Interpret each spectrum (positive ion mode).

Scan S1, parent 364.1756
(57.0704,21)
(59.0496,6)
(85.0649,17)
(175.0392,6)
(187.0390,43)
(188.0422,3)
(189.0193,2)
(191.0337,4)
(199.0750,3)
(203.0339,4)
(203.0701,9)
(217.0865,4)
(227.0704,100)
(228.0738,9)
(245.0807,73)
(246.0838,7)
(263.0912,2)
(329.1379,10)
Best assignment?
C19H26NO6+; most likely C19H22O6 as [M+NH4]+. No structure assigned. Likely class: Coumarins and derivatives. tR 9.4 min.
Ranked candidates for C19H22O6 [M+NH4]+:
CC(C)CC(=O)OC1C(O)c2c(ccc3ccc(=O)oc23)OC1(C)C: 0.48
CC(C)CC(=O)OC1c2c(ccc3ccc(=O)oc23)OC(C)(C)C1O: 0.09
other: 0.43
Fragment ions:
57.0704 = C4H9+
59.0496 = C3H7O+
85.0649 = C5H9O+
175.0392 = C10H7O3+
187.0390 = C11H7O3+
203.0701 = C12H11O3+
245.0807 = C14H13O4+
329.1379 = C19H21O5+

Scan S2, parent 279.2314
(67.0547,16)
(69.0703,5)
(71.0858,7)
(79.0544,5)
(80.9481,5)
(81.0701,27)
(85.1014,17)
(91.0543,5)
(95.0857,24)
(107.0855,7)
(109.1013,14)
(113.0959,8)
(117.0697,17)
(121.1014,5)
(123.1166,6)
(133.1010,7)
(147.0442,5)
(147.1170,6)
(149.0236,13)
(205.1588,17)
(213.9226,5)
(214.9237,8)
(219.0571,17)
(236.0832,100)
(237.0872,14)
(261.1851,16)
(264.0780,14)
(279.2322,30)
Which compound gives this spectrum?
Ion formula C18H31O2+; adduct and structure open. tR 9.4 min.

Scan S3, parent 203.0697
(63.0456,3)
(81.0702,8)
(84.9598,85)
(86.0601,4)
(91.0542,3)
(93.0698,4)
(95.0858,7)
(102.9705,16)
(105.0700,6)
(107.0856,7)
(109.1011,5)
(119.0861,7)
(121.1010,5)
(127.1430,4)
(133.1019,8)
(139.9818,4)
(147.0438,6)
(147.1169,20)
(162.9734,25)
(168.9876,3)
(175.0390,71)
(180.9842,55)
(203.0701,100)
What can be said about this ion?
Ion formula probably C12H11O3+. Possibly formed in the source. tR 9.3 min.

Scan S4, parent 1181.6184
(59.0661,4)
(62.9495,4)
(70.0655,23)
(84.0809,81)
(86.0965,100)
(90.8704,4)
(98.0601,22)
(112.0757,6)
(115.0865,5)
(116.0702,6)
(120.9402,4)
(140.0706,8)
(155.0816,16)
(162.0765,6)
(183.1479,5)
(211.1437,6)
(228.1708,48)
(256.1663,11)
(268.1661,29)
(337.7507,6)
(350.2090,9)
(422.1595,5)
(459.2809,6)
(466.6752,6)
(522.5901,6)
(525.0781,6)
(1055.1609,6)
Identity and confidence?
Fragments with one fitting formula: 155.0816 C7H11N2O2+, 140.0706 C7H10NO2+, 116.0702 C5H10NO2+, 115.0865 C5H11N2O+, 112.0757 C6H10NO+, 98.0601 C5H8NO+, 86.0965 C5H12N+, 84.0809 C5H10N+, 70.0655 C4H8N+. tR 9.4 min.

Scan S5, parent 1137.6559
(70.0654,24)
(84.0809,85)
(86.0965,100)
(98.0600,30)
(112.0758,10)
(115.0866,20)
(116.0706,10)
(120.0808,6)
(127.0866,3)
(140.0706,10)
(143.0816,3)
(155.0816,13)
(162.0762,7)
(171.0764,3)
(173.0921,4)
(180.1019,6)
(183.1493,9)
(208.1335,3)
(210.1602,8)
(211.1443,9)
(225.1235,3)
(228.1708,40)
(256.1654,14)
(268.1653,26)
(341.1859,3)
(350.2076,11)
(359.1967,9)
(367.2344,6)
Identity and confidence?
[M+H]+ of C57H88N10O14; a weak lead is CCC(C)C1NC(=O)C(CCC(N)=O)N(C)C(=O)C(C(C)C)N(C)C(=O)CNC(=O)C2CCCN2C(=O)C(Cc2ccccc2)NC(=O)C(C(C)CC)OC(=O)C(CCC(=O)O)N(C)C(=O)C(C(C)C)NC(=O)C2CCCCN2C1=O or something close to it. tR 9.4 min.
Ranked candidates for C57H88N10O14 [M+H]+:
CCC(C)C1NC(=O)C(CCC(N)=O)N(C)C(=O)C(C(C)C)N(C)C(=O)CNC(=O)C2CCCN2C(=O)C(Cc2ccccc2)NC(=O)C(C(C)CC)OC(=O)C(CCC(=O)O)N(C)C(=O)C(C(C)C)NC(=O)C2CCCCN2C1=O: 0.63
other: 0.37
Fragment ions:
70.0654 = C4H8N+
84.0809 = C5H10N+
86.0965 = C5H12N+
98.0600 = C5H8NO+
112.0758 = C6H10NO+
115.0866 = C5H11N2O+
116.0706 = C5H10NO2+
120.0808 = C8H10N+
140.0706 = C7H10NO2+
155.0816 = C7H11N2O2+
162.0762 = C6H12NO4+
180.1019 = C10H14NO2+
183.1493 = C10H19N2O+
210.1602 = C11H20N3O+
211.1443 = C11H19N2O2+
228.1708 = C11H22N3O2+
256.1654 = C12H22N3O3+
268.1653 = C13H22N3O3+

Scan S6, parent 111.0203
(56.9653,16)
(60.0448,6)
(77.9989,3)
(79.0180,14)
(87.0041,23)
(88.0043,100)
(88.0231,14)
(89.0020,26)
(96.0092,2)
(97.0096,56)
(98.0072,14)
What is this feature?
Unknown. tR 9.3 min.

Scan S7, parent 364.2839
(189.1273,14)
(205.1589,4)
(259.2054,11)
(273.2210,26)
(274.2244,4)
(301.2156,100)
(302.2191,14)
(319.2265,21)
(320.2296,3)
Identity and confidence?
C22H38NO3+; most likely C22H34O3 as [M+NH4]+. No structure assigned. tR 9.5 min.
Fragment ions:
189.1273 = C13H17O+
259.2054 = C18H27O+
273.2210 = C19H29O+
301.2156 = C20H29O2+
319.2265 = C20H31O3+

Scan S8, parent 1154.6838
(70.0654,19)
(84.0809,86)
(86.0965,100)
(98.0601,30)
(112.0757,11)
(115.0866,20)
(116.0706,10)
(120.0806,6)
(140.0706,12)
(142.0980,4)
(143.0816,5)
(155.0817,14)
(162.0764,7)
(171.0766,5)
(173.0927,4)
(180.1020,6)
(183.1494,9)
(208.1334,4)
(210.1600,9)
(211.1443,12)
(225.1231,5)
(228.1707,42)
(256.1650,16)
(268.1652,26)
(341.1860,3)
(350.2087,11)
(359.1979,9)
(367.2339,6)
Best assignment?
[M+NH4]+ of C57H88N10O14; a weak lead is CCC(C)C1NC(=O)C(CCC(N)=O)N(C)C(=O)C(C(C)C)N(C)C(=O)CNC(=O)C2CCCN2C(=O)C(Cc2ccccc2)NC(=O)C(C(C)CC)OC(=O)C(CCC(=O)O)N(C)C(=O)C(C(C)C)NC(=O)C2CCCCN2C1=O or something close to it. tR 9.3 min.
Ranked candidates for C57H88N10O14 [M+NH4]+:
CCC(C)C1NC(=O)C(CCC(N)=O)N(C)C(=O)C(C(C)C)N(C)C(=O)CNC(=O)C2CCCN2C(=O)C(Cc2ccccc2)NC(=O)C(C(C)CC)OC(=O)C(CCC(=O)O)N(C)C(=O)C(C(C)C)NC(=O)C2CCCCN2C1=O: 0.63
other: 0.37
Fragment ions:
70.0654 = C4H8N+
84.0809 = C5H10N+
86.0965 = C5H12N+
98.0601 = C5H8NO+
112.0757 = C6H10NO+
115.0866 = C5H11N2O+
116.0706 = C5H10NO2+
120.0806 = C8H10N+
140.0706 = C7H10NO2+
143.0816 = C6H11N2O2+
155.0817 = C7H11N2O2+
162.0764 = C6H12NO4+
171.0766 = C7H11N2O3+
180.1020 = C10H14NO2+
183.1494 = C10H19N2O+
210.1600 = C11H20N3O+
211.1443 = C11H19N2O2+
225.1231 = C11H17N2O3+
228.1707 = C11H22N3O2+
256.1650 = C12H22N3O3+
268.1652 = C13H22N3O3+

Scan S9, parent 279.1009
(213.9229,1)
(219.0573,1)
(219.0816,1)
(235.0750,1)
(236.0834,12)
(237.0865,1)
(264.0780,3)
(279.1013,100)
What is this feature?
Formula candidates: C13H16ClN4O+ (score 0.57, explains 82%); C18H15O3+ (score 0.43, explains 73%). The first would be C13H15ClN4O as [M+H]+. tR 9.5 min.

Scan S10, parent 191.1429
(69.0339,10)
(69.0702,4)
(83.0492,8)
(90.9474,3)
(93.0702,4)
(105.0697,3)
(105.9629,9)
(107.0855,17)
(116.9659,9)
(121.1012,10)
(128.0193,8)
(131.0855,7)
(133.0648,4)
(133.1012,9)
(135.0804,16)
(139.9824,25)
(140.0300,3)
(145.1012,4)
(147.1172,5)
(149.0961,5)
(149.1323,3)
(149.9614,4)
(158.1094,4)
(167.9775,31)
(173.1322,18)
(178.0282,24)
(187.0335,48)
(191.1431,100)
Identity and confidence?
Ion formula probably C13H19O+. tR 9.4 min.

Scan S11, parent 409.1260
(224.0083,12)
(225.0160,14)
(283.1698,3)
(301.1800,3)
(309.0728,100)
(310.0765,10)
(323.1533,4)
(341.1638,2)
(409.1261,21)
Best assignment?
Likely CC=C(C)C(=O)OC(COc1c2occc2cc2ccc(=O)oc12)C(C)(C)O or a close isomer (C21H22O7, [M+Na]+). Likely class: Coumarins and derivatives. tR 9.6 min.
Ranked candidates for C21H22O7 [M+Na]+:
CC=C(C)C(=O)OC(COc1c2occc2cc2ccc(=O)oc12)C(C)(C)O: 0.14
CC=C(C)C(=O)OC(C)(C)C(O)COc1c2occc2cc2ccc(=O)oc12: 0.06
other: 0.80
Fragment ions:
225.0160 = C11H6NaO4+
309.0728 = C16H14NaO5+
409.1261 = precursor

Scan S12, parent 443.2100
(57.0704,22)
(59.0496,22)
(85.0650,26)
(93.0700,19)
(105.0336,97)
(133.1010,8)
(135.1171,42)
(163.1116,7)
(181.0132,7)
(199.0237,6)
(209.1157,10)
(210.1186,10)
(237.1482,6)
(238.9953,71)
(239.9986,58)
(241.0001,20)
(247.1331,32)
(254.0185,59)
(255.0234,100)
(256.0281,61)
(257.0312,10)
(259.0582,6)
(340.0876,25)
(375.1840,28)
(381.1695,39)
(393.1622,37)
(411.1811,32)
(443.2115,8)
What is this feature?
Fragments with one fitting formula: 135.1171 C10H15+, 133.1010 C10H13+, 93.0700 C7H9+, 85.0650 C5H9O+, 59.0496 C3H7O+, 57.0704 C4H9+. tR 9.6 min.

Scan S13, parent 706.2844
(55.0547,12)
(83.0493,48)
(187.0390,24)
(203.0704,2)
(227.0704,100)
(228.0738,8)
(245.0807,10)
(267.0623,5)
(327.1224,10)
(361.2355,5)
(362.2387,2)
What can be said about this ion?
[2M+NH4]+ of C19H20O6; a weak lead is Lasepitin, CC=C(C)C(=O)OC1c2c(ccc3ccc(=O)oc23)OC(C)(C)C1O or something close to it. Likely class: Coumarins and derivatives. This ion alone may not settle the call. tR 9.3 min.
Fragment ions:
55.0547 = C4H7+
83.0493 = C5H7O+
187.0390 = C11H7O3+
227.0704 = C14H11O3+
245.0807 = C14H13O4+
327.1224 = C19H19O5+

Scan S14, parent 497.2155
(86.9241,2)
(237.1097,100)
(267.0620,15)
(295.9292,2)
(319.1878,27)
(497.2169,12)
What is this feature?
Ion formula probably C26H34NaO8+. tR 9.3 min.
Ranked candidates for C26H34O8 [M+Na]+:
Agrimophol, CCCC(=O)c1c(O)c(CC2(C)C(=O)C(C(=O)C(C)CC)=C(O)C(C)=C2O)c(O)c(C)c1OC: 0.42
other: 0.58
Fragment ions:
237.1097 = C11H18NaO4+
267.0620 = C14H12NaO4+
319.1878 = C17H28NaO4+
497.2169 = precursor

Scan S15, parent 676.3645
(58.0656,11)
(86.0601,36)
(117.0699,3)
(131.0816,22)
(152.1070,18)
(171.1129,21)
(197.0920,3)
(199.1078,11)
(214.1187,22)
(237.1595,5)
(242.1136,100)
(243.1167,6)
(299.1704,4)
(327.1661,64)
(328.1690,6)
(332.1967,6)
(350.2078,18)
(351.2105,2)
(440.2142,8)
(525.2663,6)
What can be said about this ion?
Fragments with one fitting formula: 171.1129 C8H15N2O2+, 152.1070 C9H14NO+, 131.0816 C5H11N2O2+, 86.0601 C4H8NO+, 58.0656 C3H8N+. tR 9.5 min.

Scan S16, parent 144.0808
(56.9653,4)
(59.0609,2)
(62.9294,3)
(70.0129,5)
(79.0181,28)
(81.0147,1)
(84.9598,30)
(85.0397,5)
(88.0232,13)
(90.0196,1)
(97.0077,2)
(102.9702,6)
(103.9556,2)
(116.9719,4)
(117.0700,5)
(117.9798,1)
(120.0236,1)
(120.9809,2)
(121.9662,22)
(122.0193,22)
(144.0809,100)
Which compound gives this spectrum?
Ion formula probably C10H10N+. The call may need more than this one scan. Some main peaks are unassigned, so the spectrum may be mixed. tR 9.6 min.

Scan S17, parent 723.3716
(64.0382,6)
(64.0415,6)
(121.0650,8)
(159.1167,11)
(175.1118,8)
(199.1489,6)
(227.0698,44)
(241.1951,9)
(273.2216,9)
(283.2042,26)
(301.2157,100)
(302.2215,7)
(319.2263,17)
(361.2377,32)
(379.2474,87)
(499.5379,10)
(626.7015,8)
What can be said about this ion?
Fragments with one fitting formula: 159.1167 C12H15+, 121.0650 C8H9O+. Formula candidates: C39H56NaO11+ (score 0.46, explains 85%). tR 9.3 min.

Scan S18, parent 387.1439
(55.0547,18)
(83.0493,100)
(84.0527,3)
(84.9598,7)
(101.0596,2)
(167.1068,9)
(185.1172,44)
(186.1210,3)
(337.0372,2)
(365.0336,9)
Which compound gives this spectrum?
C21H23O7+; most likely C21H22O7 as [M+H]+. No structure assigned. Likely class: Coumarins and derivatives. tR 9.5 min.
Ranked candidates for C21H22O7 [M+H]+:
CC=C(C)C(=O)OC(COc1c2ccoc2cc2oc(=O)ccc12)C(C)(C)O: 0.29
CC=C(C)C(=O)OC(C)(C)C(O)COc1c2ccoc2cc2oc(=O)ccc12 (in silico): 0.03
other: 0.68
Fragment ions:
55.0547 = C4H7+
83.0493 = C5H7O+
167.1068 = C10H15O2+
185.1172 = C10H17O3+

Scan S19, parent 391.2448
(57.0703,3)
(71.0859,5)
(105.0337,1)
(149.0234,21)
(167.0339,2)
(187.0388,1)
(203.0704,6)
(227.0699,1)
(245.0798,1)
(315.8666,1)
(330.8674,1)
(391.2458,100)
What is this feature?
Fragments with one fitting formula: 71.0859 C5H11+, 57.0703 C4H9+. tR 9.4 min.

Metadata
Acquired on: Q-Exactive plus
Run details: method: MS1 resolution 17K, TOP8; run type: standard; material: NIH standard mixture; dose: concentration level 1
Project: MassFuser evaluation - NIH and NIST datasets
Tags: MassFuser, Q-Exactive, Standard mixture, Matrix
